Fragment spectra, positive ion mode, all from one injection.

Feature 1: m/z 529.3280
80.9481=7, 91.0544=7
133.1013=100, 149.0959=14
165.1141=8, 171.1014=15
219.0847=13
Fragments with one fitting formula: 171.1014 C9H15O3+, 165.1141 C8H13N4+, 149.0959 C10H13O+, 133.1013 C10H13+, 91.0544 C7H7+. Retention time: 1.9 min. Collision energy 30.

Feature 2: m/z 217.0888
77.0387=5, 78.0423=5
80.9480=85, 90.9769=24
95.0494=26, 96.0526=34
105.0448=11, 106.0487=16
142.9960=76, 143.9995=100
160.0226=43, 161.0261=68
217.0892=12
Mass differences fit C4H8 to 161.0261. Fragments with one fitting formula: 95.0494 C6H7O+. Retention time: 1.9 min. Collision energy 30.

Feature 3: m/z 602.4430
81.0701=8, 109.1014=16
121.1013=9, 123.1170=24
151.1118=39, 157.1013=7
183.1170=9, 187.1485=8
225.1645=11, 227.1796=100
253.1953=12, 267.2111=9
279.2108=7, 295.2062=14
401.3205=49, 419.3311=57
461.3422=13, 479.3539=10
Fragments with one fitting formula: 157.1013 C12H13+, 151.1118 C10H15O+, 123.1170 C9H15+, 109.1014 C8H13+, 81.0701 C6H9+. Retention time: 1.9 min. Collision energy 30.

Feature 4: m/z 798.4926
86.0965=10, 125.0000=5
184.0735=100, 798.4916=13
Best ion formula, uncertain: C42H73NO11P+. Retention time: 2.0 min. Collision energy 30.
Annotated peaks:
- m/z 86.0965 C5H12N+
- m/z 125.0000 C2H6O4P+
- m/z 184.0735 C5H15NO4P+
- m/z 798.4916 C42H73NO11P+ (precursor)

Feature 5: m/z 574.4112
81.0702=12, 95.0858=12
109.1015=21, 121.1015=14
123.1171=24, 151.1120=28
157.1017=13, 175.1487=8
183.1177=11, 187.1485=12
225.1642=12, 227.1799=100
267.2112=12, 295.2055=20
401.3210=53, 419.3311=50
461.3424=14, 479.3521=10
Ion C34H56NO6+, likely [M+NH4]+ of C34H52O6; structure open. Retention time: 2.0 min. Collision energy 30.
Annotated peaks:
- m/z 81.0702 C6H9+
- m/z 95.0858 C7H11+
- m/z 109.1015 C8H13+
- m/z 123.1171 C9H15+
- m/z 151.1120 C10H15O+
- m/z 157.1017 C12H13+
- m/z 175.1487 C13H19+
- m/z 183.1177 C14H15+
- m/z 187.1485 C14H19+
- m/z 225.1642 C17H21+
- m/z 227.1799 C17H23+
- m/z 267.2112 C20H27+
- m/z 295.2055 C21H27O+
- m/z 461.3424 C32H45O2+
- m/z 479.3521 C32H47O3+ (C2H9NO3 lost)

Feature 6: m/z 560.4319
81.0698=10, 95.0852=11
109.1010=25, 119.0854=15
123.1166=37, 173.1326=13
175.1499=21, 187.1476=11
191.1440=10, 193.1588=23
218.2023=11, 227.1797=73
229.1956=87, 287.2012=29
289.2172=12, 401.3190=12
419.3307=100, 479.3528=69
Ion C34H58NO5+, likely [M+NH4]+ of C34H54O5; structure open. Retention time: 2.1 min. Collision energy 30.
Annotated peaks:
- m/z 81.0698 C6H9+
- m/z 95.0852 C7H11+
- m/z 109.1010 C8H13+
- m/z 119.0854 C9H11+
- m/z 123.1166 C9H15+
- m/z 173.1326 C13H17+
- m/z 187.1476 C14H19+
- m/z 191.1440 C13H19O+
- m/z 193.1588 C13H21O+
- m/z 218.2023 C16H26+•
- m/z 227.1797 C17H23+
- m/z 229.1956 C17H25+
- m/z 287.2012 C19H27O2+
- m/z 289.2172 C19H29O2+
- m/z 479.3528 C32H47O3+ (C2H11NO2 lost)

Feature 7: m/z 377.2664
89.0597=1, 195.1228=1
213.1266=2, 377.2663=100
The ion is C21H38NaO4+. Another ion of the same compound would help confirm this. Retention time: 2.1 min. Collision energy 30.

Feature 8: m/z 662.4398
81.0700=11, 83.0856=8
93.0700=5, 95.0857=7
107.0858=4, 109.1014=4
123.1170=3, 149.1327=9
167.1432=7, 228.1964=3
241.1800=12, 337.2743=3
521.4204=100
Best ion formula, uncertain: C34H65NO9P+. Retention time: 2.1 min. Collision energy 30.
Annotated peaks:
- m/z 81.0700 C6H9+
- m/z 83.0856 C6H11+
- m/z 93.0700 C7H9+
- m/z 95.0857 C7H11+
- m/z 107.0858 C8H11+
- m/z 109.1014 C8H13+
- m/z 149.1327 C11H17+
- m/z 167.1432 C11H19O+
- m/z 241.1800 C14H25O3+
- m/z 521.4204 C32H57O5+

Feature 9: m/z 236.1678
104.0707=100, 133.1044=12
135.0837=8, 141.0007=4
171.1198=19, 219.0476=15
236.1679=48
Ranked ion formulas (unconfirmed): C11H26NO2S+ 0.70. Top candidate: [M+H]+ of C11H25NO2S. Assuming C11H26NO2S+: assigned ions: 171.1198 C10H19S+, 135.0837 C6H15OS+, 133.1044 C7H17S+, 104.0707 C4H10NO2+. Retention time: 2.2 min. Collision energy 30.

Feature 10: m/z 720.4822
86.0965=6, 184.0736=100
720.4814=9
Best ion formula, uncertain: C37H71NO10P+. Retention time: 2.2 min. Collision energy 30.
Annotated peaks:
- m/z 86.0965 C5H12N+
- m/z 184.0736 C5H15NO4P+
- m/z 720.4814 C37H71NO10P+ (precursor)

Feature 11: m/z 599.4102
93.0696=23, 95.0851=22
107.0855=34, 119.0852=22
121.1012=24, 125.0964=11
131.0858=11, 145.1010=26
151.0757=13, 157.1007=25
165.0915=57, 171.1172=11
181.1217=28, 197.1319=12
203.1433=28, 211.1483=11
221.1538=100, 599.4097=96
Fragments with one fitting formula: 171.1172 C13H15+, 165.0915 C10H13O2+, 151.0757 C9H11O2+, 145.1010 C11H13+, 131.0858 C10H11+, 125.0964 C8H13O+, 119.0852 C9H11+, 107.0855 C8H11+, 93.0696 C7H9+. Retention time: 2.2 min. Collision energy 30.

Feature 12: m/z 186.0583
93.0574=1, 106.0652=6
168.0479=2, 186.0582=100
Best ion formula, uncertain: C8H12NO2S+. This spectrum alone may not be enough to confirm it. Retention time: 2.2 min. Collision energy 30.
Annotated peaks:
- m/z 93.0574 C6H7N+•
- m/z 106.0652 C7H8N+ (CH4O2S lost)
- m/z 168.0479 C8H10NOS+ (H2O lost)
- m/z 186.0582 C8H12NO2S+ (precursor)

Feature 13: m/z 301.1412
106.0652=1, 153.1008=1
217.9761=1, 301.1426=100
The ion is C16H22NaO4+. Another ion of the same compound would help confirm this. Retention time: 2.2 min. Collision energy 30.

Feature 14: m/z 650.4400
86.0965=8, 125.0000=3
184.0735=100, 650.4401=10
A weak lead: PC 25:1;O, C33H65NO9P, [M]+. Retention time: 2.3 min. Collision energy 30.
Annotated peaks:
- m/z 86.0965 C5H12N+
- m/z 184.0735 C5H15NO4P+
- m/z 650.4401 C33H65NO9P+ (precursor)

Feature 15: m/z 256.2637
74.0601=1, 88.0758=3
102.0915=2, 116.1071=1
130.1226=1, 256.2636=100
Likely Palmitamide, CCCCCCCCCCCCCCCC(N)=O or a close isomer (C16H33NO, [M+H]+). Retention time: 2.3 min. Collision energy 30.
Annotated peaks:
- m/z 74.0601 C3H8NO+
- m/z 88.0758 C4H10NO+
- m/z 102.0915 C5H12NO+
- m/z 116.1071 C6H14NO+
- m/z 130.1226 C7H16NO+
- m/z 256.2636 C16H34NO+ (precursor)
Chance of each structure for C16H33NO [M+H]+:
- Palmitamide, CCCCCCCCCCCCCCCC(N)=O, p=76%
- none of these, p=24%

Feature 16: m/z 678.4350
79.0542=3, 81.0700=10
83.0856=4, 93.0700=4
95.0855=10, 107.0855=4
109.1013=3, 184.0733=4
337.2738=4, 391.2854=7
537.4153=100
Best ion formula, uncertain: C34H65NO10P+. Retention time: 2.3 min. Collision energy 30.
Annotated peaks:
- m/z 81.0700 C6H9+
- m/z 93.0700 C7H9+
- m/z 95.0855 C7H11+
- m/z 391.2854 C24H39O4+
- m/z 537.4153 C32H57O6+

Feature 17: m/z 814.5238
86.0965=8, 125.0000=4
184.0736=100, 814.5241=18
Best ion formula, uncertain: C43H77NO11P+. Retention time: 2.3 min. Collision energy 30.
Annotated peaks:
- m/z 86.0965 C5H12N+
- m/z 125.0000 C2H6O4P+
- m/z 184.0736 C5H15NO4P+
- m/z 814.5241 C43H77NO11P+ (precursor)

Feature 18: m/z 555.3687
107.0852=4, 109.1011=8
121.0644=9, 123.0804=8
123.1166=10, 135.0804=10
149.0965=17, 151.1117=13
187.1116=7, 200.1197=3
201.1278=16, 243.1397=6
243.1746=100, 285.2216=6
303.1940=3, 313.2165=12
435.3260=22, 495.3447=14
Ion C34H51O6+, likely [M+H]+ of C34H50O6; structure open. Retention time: 2.3 min. Collision energy 30.
Annotated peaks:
- m/z 109.1011 C8H13+
- m/z 121.0644 C8H9O+
- m/z 123.0804 C8H11O+
- m/z 123.1166 C9H15+
- m/z 135.0804 C9H11O+
- m/z 149.0965 C10H13O+
- m/z 151.1117 C10H15O+
- m/z 187.1116 C13H15O+
- m/z 201.1278 C14H17O+
- m/z 243.1746 C17H23O+
- m/z 285.2216 C20H29O+
- m/z 313.2165 C21H29O2+
- m/z 435.3260 C30H43O2+

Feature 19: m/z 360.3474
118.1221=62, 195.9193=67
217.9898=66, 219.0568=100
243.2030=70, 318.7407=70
Best ion formula, uncertain: C21H46NO3+. Some main peaks are unassigned, so the spectrum may be mixed. Retention time: 2.4 min. Collision energy 30.

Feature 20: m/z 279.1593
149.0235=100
[M+H]+ of C16H22O4; a weak lead is Dibutyl phthalate, CCCCOC(=O)c1ccccc1C(=O)OCCCC or something close to it. Class: Benzene and substituted derivatives. Retention time: 2.4 min. Collision energy 30.
Annotated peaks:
- m/z 149.0235 C8H5O3+
Chance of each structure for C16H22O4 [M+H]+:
- Dibutyl phthalate, CCCCOC(=O)c1ccccc1C(=O)OCCCC, p=48%
- Diisobutyl phthalate, CC(C)COC(=O)c1ccccc1C(=O)OCC(C)C, p=7%
- Octyl hydrogen phthalate, CCCCCCCCOC(=O)c1ccccc1C(=O)O, p=6%
- Butyl isobutyl phthalate, CCCCOC(=O)c1ccccc1C(=O)OCC(C)C, p=3%
- none of these, p=36%

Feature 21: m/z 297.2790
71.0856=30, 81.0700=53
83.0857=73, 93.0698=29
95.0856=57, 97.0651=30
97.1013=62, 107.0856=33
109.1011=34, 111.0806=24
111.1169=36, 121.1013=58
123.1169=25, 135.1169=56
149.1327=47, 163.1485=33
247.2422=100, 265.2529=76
Ion C19H37O2+, likely [M+H]+ of C19H36O2; structure open. Class: Fatty Acyls. Retention time: 2.4 min. Collision energy 30.
Annotated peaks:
- m/z 71.0856 C5H11+
- m/z 81.0700 C6H9+
- m/z 83.0857 C6H11+
- m/z 93.0698 C7H9+
- m/z 95.0856 C7H11+
- m/z 97.0651 C6H9O+
- m/z 97.1013 C7H13+
- m/z 107.0856 C8H11+
- m/z 109.1011 C8H13+
- m/z 111.0806 C7H11O+
- m/z 111.1169 C8H15+
- m/z 123.1169 C9H15+
- m/z 135.1169 C10H15+
- m/z 149.1327 C11H17+
- m/z 163.1485 C12H19+
- m/z 247.2422 C18H31+ (CH6O2 lost)
- m/z 265.2529 C18H33O+ (CH4O lost)

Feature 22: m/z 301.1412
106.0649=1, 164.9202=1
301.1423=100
The ion is C16H22NaO4+. Another ion of the same compound would help confirm this. Retention time: 2.5 min. Collision energy 30.

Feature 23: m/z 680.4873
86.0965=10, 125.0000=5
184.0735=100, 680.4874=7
Best ion formula, uncertain: C35H71NO9P+. Class: Glycerophospholipids. Retention time: 2.5 min. Collision energy 30.
Annotated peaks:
- m/z 86.0965 C5H12N+
- m/z 125.0000 C2H6O4P+
- m/z 184.0735 C5H15NO4P+
- m/z 680.4874 C35H71NO9P+ (precursor)

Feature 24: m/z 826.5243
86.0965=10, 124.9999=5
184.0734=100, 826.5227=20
Best ion formula, uncertain: C44H77NO11P+. Another ion of the same compound would help confirm this. Retention time: 2.5 min. Collision energy 30.
Annotated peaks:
- m/z 86.0965 C5H12N+
- m/z 124.9999 C2H6O4P+
- m/z 184.0734 C5H15NO4P+
- m/z 826.5227 C44H77NO11P+ (precursor)

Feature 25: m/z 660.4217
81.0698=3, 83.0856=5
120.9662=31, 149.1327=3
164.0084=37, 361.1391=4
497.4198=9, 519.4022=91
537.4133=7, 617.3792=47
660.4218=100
A weak lead: PE 27:0;O, C32H64NO9P, [M+Na]+. Retention time: 2.6 min. Collision energy 30.
Annotated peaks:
- m/z 83.0856 C6H11+
- m/z 164.0084 C2H8NNaO4P+
- m/z 361.1391 C14H27NaO7P+
- m/z 497.4198 C30H57O5+
- m/z 519.4022 C30H56NaO5+
- m/z 537.4133 C30H58NaO6+
- m/z 617.3792 C30H59NaO9P+ (C2H5N lost)
- m/z 660.4218 C32H64NNaO9P+ (precursor)

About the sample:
Sample origin: Arabidopsis thaliana
Instrument: Thermo Q Exactive HF hybrid Orbitrap
This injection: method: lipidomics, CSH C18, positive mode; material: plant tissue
Project: Arabidopsis Nit1 knockout metabolomics
